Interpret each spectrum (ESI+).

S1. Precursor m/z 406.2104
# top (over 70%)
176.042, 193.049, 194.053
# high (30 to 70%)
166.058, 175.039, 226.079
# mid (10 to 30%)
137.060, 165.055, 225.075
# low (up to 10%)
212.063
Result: No confident match or formula. Eluted at 2.6 min.

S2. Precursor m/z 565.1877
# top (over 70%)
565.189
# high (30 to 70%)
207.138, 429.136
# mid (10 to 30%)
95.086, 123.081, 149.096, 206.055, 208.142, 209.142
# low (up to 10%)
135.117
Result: By mass alone: 149.096 C10H13O+, 135.117 C10H15+, 123.081 C8H11O+, 95.086 C7H11+. Eluted at 3.1 min.

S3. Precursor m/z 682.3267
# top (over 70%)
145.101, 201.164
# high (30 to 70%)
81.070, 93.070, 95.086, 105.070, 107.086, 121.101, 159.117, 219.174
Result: Best ion formula, uncertain: C30H52NO16+. Confidence 0.75. Eluted at 3.4 min.
Peak formulas, by exact mass: 219.174 C15H23O+; 201.164 C15H21+; 159.117 C12H15+; 145.101 C11H13+; 121.101 C9H13+; 107.086 C8H11+; 105.070 C8H9+; 95.086 C7H11+; 93.070 C7H9+; 81.070 C6H9+

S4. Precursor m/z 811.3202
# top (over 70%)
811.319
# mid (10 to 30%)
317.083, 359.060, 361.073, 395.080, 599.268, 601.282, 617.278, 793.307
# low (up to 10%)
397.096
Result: Not annotated. Eluted at 3.4 min.

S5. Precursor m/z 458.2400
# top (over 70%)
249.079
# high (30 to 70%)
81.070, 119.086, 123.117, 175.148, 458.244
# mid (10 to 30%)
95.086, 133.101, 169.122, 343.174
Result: By mass alone: 169.122 C10H17O2+, 133.101 C10H13+, 123.117 C9H15+, 119.086 C9H11+, 95.086 C7H11+, 81.070 C6H9+. Eluted at 3.5 min.

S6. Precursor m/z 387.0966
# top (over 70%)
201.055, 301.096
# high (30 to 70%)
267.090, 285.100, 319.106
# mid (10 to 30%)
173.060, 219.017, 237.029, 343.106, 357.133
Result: Unassigned. Eluted at 3.6 min.

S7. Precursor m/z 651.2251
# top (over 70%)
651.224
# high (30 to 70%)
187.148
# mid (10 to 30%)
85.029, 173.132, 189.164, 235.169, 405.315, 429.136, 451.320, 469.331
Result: By mass alone: 173.132 C13H17+, 85.029 C4H5O2+. Eluted at 3.9 min.

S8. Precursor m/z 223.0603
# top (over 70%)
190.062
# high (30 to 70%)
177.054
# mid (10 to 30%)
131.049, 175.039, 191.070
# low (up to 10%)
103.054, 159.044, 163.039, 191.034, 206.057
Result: C11H11O5+; most likely C11H10O5 as [M+H]+. No structure assigned. Eluted at 4.1 min.

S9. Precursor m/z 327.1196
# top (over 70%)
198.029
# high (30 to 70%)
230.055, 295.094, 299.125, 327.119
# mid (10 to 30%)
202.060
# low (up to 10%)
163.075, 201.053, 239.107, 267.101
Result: Losses from the precursor: CO to 299.125, CH4O to 295.094. Eluted at 4.7 min.

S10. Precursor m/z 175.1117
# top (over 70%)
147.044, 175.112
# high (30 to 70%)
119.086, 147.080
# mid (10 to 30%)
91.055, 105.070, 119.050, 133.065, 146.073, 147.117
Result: Composition C12H15O+; not identified further. Confidence 0.99. Eluted at 4.7 min.
Peak formulas, by exact mass: 175.112 C12H15O+ precursor; 147.117 C11H15+ (loss of CO); 147.080 C10H11O+ (loss of C2H4); 146.073 C10H10O+•; 133.065 C9H9O+ (loss of C3H6); 119.086 C9H11+ (loss of C3H4O); 119.050 C8H7O+ (loss of C4H8); 105.070 C8H9+ (loss of C4H6O); 91.055 C7H7+ (loss of C5H8O)

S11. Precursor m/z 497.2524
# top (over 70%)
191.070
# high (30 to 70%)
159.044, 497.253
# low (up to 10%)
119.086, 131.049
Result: Candidate ion formulas, none certain: C29H37O7+ 0.88; C21H41N2O9S+ 0.10. Under C29H37O7+: main product ions: 191.070 C11H11O3+, 159.044 C10H7O2+. Eluted at 5.8 min.

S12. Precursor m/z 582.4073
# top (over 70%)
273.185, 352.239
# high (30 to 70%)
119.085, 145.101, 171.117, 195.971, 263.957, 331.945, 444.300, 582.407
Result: By mass alone: 171.117 C13H15+, 119.085 C9H11+. Eluted at 10.3 min.

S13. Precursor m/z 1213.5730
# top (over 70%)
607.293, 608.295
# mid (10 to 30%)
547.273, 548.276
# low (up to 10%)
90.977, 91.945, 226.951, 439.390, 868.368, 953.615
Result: Best ion formula, uncertain: C72H77N8O10+. Much of the strong signal is not assigned to this ion. Eluted at 10.3 min.

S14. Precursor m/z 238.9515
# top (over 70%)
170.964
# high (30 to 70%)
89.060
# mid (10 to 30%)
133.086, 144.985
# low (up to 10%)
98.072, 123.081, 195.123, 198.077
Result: Unassigned. Eluted at 11.1 min.

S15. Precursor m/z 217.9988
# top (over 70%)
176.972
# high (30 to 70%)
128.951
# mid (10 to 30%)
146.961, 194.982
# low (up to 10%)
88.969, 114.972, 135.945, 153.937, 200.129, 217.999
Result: Reads as inorganic or metal-containing ion. Confidence 0.80. Eluted at 14.3 min.

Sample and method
Organism: Stachytarpheta cayennensis
Instrument: Q Exactive
Latitude and longitude as deposited: 21.62 N, 158.01 W
Method: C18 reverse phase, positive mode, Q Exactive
Material: plant
Extract: methanol-water (4:1)
Project: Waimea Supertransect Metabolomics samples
